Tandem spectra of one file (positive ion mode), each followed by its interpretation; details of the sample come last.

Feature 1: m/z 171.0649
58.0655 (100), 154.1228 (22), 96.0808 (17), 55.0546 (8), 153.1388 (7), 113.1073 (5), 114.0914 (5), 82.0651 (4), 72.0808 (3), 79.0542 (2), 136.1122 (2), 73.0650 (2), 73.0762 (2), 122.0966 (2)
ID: Formula candidates: C7H8N4Na+ (42% of fragment height). By mass alone: 55.0546 C4H7+. The spectrum may be mixed. Retention time: 346 s. Collision energy 40.

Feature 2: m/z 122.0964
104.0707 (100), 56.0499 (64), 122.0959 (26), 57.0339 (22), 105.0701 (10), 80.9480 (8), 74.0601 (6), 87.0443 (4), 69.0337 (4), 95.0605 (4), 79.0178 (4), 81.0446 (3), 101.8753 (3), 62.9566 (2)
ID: The ion is C8H12N+. The spectrum may be mixed. Retention time: 347 s. Collision energy 40.

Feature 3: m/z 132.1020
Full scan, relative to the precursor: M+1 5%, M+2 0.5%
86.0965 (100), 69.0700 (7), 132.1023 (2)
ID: Tentatively Isoleucine, CCC(C)C(N)C(=O)O or a related isomer (C6H13NO2, [M+H]+). Retention time: 350 s. Collision energy 40.
Candidates for C6H13NO2 [M+H]+, with the chance of each: 32% Isoleucine, CCC(C)C(N)C(=O)O | 9% Leucine, CC(C)CC(N)C(=O)O | 3% Norleucine, CCCCC(N)C(=O)O | 56% not listed
Annotated peaks: 132.1023 = C6H14NO2+ (precursor) | 86.0965 = C5H12N+ | 69.0700 = C5H9+

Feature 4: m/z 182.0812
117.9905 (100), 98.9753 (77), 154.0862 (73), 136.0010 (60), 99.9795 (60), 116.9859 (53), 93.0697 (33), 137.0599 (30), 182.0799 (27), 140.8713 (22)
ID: Best ion formula, uncertain: C9H12NO3+. A better scan would help confirm this. Much of the strong signal is not assigned to this ion. The spectrum may be mixed. Retention time: 350 s. Collision energy 40.

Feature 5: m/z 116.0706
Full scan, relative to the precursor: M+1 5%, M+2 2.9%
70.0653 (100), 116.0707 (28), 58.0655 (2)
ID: [M+H]+ of C5H9NO2; probably Proline, O=C(O)C1CCCN1 or a near isomer. Retention time: 353 s. Collision energy 40.
Candidates for C5H9NO2 [M+H]+, with the chance of each: 49% Proline, O=C(O)C1CCCN1 | 51% not listed
Annotated peaks: 116.0707 = C5H10NO2+ (precursor) | 70.0653 = C4H8N+

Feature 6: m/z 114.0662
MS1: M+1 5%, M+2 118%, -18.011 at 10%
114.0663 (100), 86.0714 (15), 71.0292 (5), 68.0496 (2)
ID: Tentatively Creatinine, CN1CC(=O)NC1=N (C4H7N3O, [M+H]+). Retention time: 354 s. Collision energy 40.
Candidates, with the chance of each: 64% Creatinine, CN1CC(=O)NC1=N as [M+H]+ | 3% Creatine, CN(CC(=O)O)C(=N)N as [M+H-H2O]+ | 33% not listed
Annotated peaks: 114.0663 = C4H8N3O+ (precursor) | 86.0714 = C3H8N3+

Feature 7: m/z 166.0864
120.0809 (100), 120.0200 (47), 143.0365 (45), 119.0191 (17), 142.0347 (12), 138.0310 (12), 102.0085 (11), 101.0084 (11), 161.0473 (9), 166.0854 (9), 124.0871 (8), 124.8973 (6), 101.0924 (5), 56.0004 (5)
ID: Tentatively Phenylalanine, NC(Cc1ccccc1)C(=O)O or a related isomer (C9H11NO2, [M+H]+). The spectrum may be mixed. Retention time: 355 s. Collision energy 40.
Candidates for C9H11NO2 [M+H]+, with the chance of each: 41% Phenylalanine, NC(Cc1ccccc1)C(=O)O | 4% phenyl-Alanine, CC(Nc1ccccc1)C(=O)O | 55% not listed
Annotated peaks: 166.0854 = C9H12NO2+ (precursor) | 120.0809 = C8H10N+ | 120.0200 = C7H4O2+•

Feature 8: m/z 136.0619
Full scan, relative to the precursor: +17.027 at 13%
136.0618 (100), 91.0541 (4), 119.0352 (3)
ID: The ion is C5H6N5+. Retention time: 357 s. Collision energy 40.

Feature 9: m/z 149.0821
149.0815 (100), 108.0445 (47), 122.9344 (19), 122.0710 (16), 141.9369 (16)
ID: Best ion formula, uncertain: C7H9N4+. Another ion of the same compound would help confirm this. The spectrum may be mixed. Retention time: 357 s. Collision energy 40.

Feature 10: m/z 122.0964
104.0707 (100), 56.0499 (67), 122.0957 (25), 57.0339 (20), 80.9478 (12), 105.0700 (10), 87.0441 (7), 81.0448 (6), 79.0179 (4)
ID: The ion is C8H12N+. The spectrum may be mixed. Retention time: 359 s. Collision energy 40.

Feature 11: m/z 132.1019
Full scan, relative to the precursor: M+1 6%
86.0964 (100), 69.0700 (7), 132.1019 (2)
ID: Tentatively Isoleucine, CCC(C)C(N)C(=O)O or a related isomer (C6H13NO2, [M+H]+). Class: Carboxylic acids and derivatives. Retention time: 362 s. Collision energy 40.
Candidates for C6H13NO2 [M+H]+, with the chance of each: 32% Isoleucine, CCC(C)C(N)C(=O)O | 9% Leucine, CC(C)CC(N)C(=O)O | 3% Norleucine, CCCCC(N)C(=O)O | 56% not listed
Annotated peaks: 132.1019 = C6H14NO2+ (precursor) | 86.0964 = C5H12N+ | 69.0700 = C5H9+

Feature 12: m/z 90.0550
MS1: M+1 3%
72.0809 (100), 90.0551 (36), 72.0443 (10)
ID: The ion is C3H8NO2+. Much of the strong signal is not assigned to this ion. Retention time: 364 s. Collision energy 40.

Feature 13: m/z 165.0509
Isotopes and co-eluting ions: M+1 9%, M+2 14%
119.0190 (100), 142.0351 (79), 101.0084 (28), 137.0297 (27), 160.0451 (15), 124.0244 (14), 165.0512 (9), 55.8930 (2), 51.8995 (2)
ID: Probably not a sample metabolite as such: magnesium adduct ion, MgC6H9N2O2+. Retention time: 364 s. Collision energy 40.

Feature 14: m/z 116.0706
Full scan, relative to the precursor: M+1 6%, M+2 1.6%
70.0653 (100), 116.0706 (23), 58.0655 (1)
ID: [M+H]+ of C5H9NO2; probably Proline, O=C(O)C1CCCN1 or a near isomer. Class: Carboxylic acids and derivatives. Retention time: 365 s. Collision energy 40.
Candidates for C5H9NO2 [M+H]+, with the chance of each: 49% Proline, O=C(O)C1CCCN1 | 51% not listed
Annotated peaks: 116.0706 = C5H10NO2+ (precursor) | 70.0653 = C4H8N+

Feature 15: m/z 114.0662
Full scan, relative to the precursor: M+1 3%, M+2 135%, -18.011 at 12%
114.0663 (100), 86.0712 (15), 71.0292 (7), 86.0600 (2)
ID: Likely formula C4H7N3O ([M+H]+, ion C4H8N3O+). Retention time: 366 s. Collision energy 40.
Candidates for C4H7N3O [M+H]+, with the chance of each: 27% Creatinine, CN1CC(=O)NC1=N | 73% not listed
Annotated peaks: 114.0663 = C4H8N3O+ (precursor) | 86.0712 = C3H8N3+

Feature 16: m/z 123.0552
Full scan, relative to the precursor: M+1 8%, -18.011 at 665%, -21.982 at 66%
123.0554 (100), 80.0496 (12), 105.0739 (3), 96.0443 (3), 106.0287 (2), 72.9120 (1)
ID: Tentatively Nicotinamide, NC(=O)c1cccnc1 or a related isomer (C6H6N2O, [M+H]+). Class: Pyridines and derivatives. Retention time: 367 s. Collision energy 40.
Candidates for C6H6N2O [M+H]+, with the chance of each: 45% Nicotinamide, NC(=O)c1cccnc1 | 3% Isonicotinamide, NC(=O)c1ccncc1 | 52% not listed
Annotated peaks: 123.0554 = C6H7N2O+ (precursor) | 106.0287 = C6H4NO+ | 96.0443 = C5H6NO+ | 80.0496 = C5H6N+

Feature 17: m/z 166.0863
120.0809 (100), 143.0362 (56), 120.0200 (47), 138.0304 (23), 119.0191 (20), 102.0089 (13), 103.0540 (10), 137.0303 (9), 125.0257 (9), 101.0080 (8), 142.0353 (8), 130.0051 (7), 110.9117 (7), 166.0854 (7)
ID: Likely formula C9H11NO2 ([M+H]+, ion C9H12NO2+). The spectrum may be mixed. Retention time: 367 s. Collision energy 40.
Candidates for C9H11NO2 [M+H]+, with the chance of each: 31% Phenylalanine, NC(Cc1ccccc1)C(=O)O | 69% not listed
Annotated peaks: 166.0854 = C9H12NO2+ (precursor) | 120.0809 = C8H10N+ | 120.0200 = C7H4O2+• | 103.0540 = C8H7+

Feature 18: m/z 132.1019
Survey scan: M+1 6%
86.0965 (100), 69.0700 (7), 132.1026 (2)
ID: Tentatively Isoleucine, CCC(C)C(N)C(=O)O or a related isomer (C6H13NO2, [M+H]+). Class: Carboxylic acids and derivatives. Retention time: 374 s. Collision energy 40.
Candidates for C6H13NO2 [M+H]+, with the chance of each: 16% Isoleucine, CCC(C)C(N)C(=O)O | 9% Leucine, CC(C)CC(N)C(=O)O | 3% Norleucine, CCCCC(N)C(=O)O | 72% not listed
Annotated peaks: 132.1026 = C6H14NO2+ (precursor) | 86.0965 = C5H12N+ | 69.0700 = C5H9+

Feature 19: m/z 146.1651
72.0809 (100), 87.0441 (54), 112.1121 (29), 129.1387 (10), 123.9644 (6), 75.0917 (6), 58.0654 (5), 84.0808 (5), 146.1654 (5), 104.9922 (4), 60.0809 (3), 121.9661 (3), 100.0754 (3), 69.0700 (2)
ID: [M+H]+ of C7H19N3; probably spermidine, NCCCCNCCCN or a near isomer. Class: Organonitrogen compounds. The spectrum may be mixed. Retention time: 374 s. Collision energy 40.
Candidates for C7H19N3 [M+H]+, with the chance of each: 44% spermidine, NCCCCNCCCN | 56% not listed
Annotated peaks: 146.1654 = C7H20N3+ (precursor) | 129.1387 = C7H17N2+ | 75.0917 = C3H11N2+ | 72.0809 = C4H10N+ | 58.0654 = C3H8N+

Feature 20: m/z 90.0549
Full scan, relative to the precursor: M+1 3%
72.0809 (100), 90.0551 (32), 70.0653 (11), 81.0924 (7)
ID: The ion is C3H8NO2+. Much of the strong signal is not assigned to this ion. Retention time: 376 s. Collision energy 40.

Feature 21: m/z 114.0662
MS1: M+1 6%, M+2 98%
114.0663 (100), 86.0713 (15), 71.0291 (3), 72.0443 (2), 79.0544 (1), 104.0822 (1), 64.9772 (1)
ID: Tentatively Creatinine, CN1CC(=O)NC1=N or a related isomer (C4H7N3O, [M+H]+). Class: Carboxylic acids and derivatives. Retention time: 378 s. Collision energy 40.
Candidates, with the chance of each: 26% Creatinine, CN1CC(=O)NC1=N as [M+H]+ | 7% Creatine, CN(CC(=O)O)C(=N)N as [M+H-H2O]+ | 67% not listed
Annotated peaks: 114.0663 = C4H8N3O+ (precursor) | 86.0713 = C3H8N3+ | 72.0443 = C3H6NO+

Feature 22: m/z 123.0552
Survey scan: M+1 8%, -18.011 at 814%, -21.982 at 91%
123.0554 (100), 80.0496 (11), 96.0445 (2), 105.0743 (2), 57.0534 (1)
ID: Tentatively Nicotinamide, NC(=O)c1cccnc1 or a related isomer (C6H6N2O, [M+H]+). Class: Pyridines and derivatives. Retention time: 379 s. Collision energy 40.
Candidates for C6H6N2O [M+H]+, with the chance of each: 45% Nicotinamide, NC(=O)c1cccnc1 | 3% Isonicotinamide, NC(=O)c1ccncc1 | 52% not listed
Annotated peaks: 123.0554 = C6H7N2O+ (precursor) | 96.0445 = C5H6NO+ | 80.0496 = C5H6N+

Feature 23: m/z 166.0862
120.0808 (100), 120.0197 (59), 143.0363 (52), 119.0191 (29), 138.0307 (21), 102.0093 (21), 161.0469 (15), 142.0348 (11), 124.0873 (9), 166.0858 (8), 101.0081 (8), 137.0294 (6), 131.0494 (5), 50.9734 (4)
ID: Precursor loses CH2O2 to 120.0808. By mass alone: 120.0808 C8H10N+. The spectrum may be mixed. Retention time: 379 s. Collision energy 40.

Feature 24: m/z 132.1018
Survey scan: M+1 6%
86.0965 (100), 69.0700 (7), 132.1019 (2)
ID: Tentatively Isoleucine, CCC(C)C(N)C(=O)O or a related isomer (C6H13NO2, [M+H]+). Retention time: 386 s. Collision energy 40.
Candidates for C6H13NO2 [M+H]+, with the chance of each: 32% Isoleucine, CCC(C)C(N)C(=O)O | 9% Leucine, CC(C)CC(N)C(=O)O | 3% Norleucine, CCCCC(N)C(=O)O | 56% not listed
Annotated peaks: 132.1019 = C6H14NO2+ (precursor) | 86.0965 = C5H12N+ | 69.0700 = C5H9+

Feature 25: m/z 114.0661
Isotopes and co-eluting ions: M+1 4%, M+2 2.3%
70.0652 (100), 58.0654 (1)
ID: Likely formula C4H7N3O ([M+H]+, ion C4H8N3O+). Retention time: 389 s. Collision energy 40.

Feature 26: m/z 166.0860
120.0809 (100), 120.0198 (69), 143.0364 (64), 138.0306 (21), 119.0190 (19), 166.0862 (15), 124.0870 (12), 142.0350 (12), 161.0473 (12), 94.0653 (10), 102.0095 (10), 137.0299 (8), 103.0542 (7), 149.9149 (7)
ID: Tentatively Phenylalanine, NC(Cc1ccccc1)C(=O)O or a related isomer (C9H11NO2, [M+H]+). The spectrum may be mixed. Retention time: 391 s. Collision energy 40.
Candidates for C9H11NO2 [M+H]+, with the chance of each: 40% Phenylalanine, NC(Cc1ccccc1)C(=O)O | 4% phenyl-Alanine, CC(Nc1ccccc1)C(=O)O | 56% not listed
Annotated peaks: 166.0862 = C9H12NO2+ (precursor) | 120.0809 = C8H10N+ | 120.0198 = C7H4O2+• | 103.0542 = C8H7+ | 94.0653 = C6H8N+

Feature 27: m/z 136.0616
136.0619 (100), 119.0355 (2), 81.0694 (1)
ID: The ion is C5H6N5+. A better scan would help confirm this. The spectrum may be mixed. Retention time: 393 s. Collision energy 40.
Annotated peaks: 136.0619 = C5H6N5+ (precursor) | 119.0355 = C5H3N4+

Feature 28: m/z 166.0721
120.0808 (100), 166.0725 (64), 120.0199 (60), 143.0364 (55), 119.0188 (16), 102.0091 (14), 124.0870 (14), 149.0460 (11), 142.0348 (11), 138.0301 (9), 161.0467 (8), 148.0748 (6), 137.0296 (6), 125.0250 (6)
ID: By mass alone: 120.0808 C8H10N+. The spectrum may be mixed. Retention time: 395 s. Collision energy 40.

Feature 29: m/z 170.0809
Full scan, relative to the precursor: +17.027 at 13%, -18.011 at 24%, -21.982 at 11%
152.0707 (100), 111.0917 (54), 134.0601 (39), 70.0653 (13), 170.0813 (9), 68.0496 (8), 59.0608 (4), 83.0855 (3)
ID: [M+H]+ of C8H11NO3; probably pyridoxine, Cc1ncc(CO)c(CO)c1O or a near isomer. Class: Pyridines and derivatives. Retention time: 395 s. Collision energy 40.
Candidates for C8H11NO3 [M+H]+, with the chance of each: 45% pyridoxine, Cc1ncc(CO)c(CO)c1O | 55% not listed
Annotated peaks: 170.0813 = C8H12NO3+ (precursor) | 152.0707 = C8H10NO2+ | 134.0601 = C8H8NO+ | 70.0653 = C4H8N+ | 68.0496 = C4H6N+

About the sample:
Organism or sample type: Mus musculus
Mass spectrometer: Thermo Q Exactive Plus Orbitrap
Study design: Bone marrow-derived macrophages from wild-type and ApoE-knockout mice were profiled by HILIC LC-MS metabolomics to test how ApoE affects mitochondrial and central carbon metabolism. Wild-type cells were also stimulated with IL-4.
This injection: time: 16 hours; treatment: IL-4; dose: 20 ng/mL; genotype: wild type; material: bone marrow-derived macrophages
Data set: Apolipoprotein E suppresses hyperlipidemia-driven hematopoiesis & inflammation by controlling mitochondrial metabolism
